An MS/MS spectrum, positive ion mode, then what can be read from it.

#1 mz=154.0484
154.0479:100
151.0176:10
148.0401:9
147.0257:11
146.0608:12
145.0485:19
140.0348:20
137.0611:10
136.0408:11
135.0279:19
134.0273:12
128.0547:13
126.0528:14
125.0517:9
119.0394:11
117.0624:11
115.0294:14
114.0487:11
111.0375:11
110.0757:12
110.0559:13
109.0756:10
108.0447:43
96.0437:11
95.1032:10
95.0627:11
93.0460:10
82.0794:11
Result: Neutral losses: CO to 126.0528. Ion formula probably C7H8NO3+. RT = 0.7 min

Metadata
Species: Homo sapiens
Acquired on: maXis
Study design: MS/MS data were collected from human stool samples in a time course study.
Material: stool
Method: maXis instrument, MS/MS
Project: Human Stool Study from Human Stool
MassIVE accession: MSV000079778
